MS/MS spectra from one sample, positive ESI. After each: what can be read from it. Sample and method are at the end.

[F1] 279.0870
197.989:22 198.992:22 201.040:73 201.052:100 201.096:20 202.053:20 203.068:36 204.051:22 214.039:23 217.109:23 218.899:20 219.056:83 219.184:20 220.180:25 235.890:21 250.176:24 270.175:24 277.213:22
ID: Mass differences fit C2H5NO2 to 204.051. RT 306 s.

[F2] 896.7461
245.226:5[C18H29+] 263.237:22[C18H31O+] 337.277:6 599.505:100[C39H67O4+] 600.508:46 601.511:10 879.742:6
ID: Ion formula probably C56H98NO7+. RT 767 s.

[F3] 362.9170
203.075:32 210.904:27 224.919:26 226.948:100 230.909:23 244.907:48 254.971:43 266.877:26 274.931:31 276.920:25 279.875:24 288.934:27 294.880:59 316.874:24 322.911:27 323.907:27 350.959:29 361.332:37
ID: Mass differences fit C2H6O to 316.874. RT 150 s.

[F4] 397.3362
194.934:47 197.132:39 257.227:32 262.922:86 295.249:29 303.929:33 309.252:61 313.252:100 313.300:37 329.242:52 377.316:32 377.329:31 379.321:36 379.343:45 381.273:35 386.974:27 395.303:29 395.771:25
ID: Mass differences fit H2O to 379.321, HF to 377.329. RT 84 s.

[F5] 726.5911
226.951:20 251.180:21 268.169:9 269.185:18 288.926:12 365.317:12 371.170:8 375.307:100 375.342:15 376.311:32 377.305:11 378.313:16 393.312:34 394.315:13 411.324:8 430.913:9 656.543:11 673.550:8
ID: Ranked ion formulas (unconfirmed): C42H81NO6P+, score 0.13. RT 296 s.

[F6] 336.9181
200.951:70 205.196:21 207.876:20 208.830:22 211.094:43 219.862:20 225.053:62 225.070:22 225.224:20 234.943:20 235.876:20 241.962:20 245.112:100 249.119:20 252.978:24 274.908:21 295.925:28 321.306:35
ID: Mass differences fit C5H7NO3 to 207.876. RT 1045 s.

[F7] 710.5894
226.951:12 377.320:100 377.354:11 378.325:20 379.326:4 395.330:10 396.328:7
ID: Ranked ion formulas (unconfirmed): C42H81NO5P+, score 0.27. RT 290 s.

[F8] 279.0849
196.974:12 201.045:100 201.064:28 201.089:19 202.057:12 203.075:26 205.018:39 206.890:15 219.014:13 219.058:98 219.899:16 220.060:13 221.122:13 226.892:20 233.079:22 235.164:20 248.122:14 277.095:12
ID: Ranked ion formulas (unconfirmed): C13H15N2O3S+, score 0.12. Mass differences fit CH2O2 to 233.079. RT 1104 s.

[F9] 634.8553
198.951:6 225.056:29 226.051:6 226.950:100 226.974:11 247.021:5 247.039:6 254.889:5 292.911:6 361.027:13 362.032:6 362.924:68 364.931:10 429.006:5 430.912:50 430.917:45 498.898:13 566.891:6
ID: Likely inorganic or metal-containing ion. RT 898 s.

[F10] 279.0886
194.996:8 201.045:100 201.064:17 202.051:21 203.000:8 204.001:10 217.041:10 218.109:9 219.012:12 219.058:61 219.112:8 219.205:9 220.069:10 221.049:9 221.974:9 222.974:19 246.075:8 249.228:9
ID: Ranked ion formulas (unconfirmed): C14H16ClN2O2+, score 0.08. RT 429 s.

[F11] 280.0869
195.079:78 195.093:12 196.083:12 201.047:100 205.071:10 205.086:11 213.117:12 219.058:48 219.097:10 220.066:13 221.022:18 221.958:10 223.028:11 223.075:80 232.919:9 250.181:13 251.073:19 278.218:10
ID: Ranked ion formulas (unconfirmed): C13H15ClN3O2+, score 0.34. Mass differences fit C2H4O2 to 220.066. RT 49 s.

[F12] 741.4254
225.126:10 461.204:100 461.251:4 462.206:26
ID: Unassigned. RT 100 s.

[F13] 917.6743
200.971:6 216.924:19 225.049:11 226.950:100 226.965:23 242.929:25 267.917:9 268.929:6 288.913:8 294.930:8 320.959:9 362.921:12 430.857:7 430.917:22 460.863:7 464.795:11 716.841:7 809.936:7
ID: Ion formula probably C56H94KO7+. This ion alone may not settle the call. RT 765 s.

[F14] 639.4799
226.952:100 288.923:27 337.272:90[C21H37O3+] 338.282:62 339.285:40 601.520:30
ID: Ion formula probably C37H68O6P+. RT 188 s.

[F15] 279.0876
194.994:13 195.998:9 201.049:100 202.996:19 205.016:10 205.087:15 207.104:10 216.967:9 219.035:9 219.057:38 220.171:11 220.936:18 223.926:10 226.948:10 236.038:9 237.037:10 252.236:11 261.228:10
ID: Mass differences fit C3H6 to 237.037, C2H2O3 to 205.087. RT 115 s.
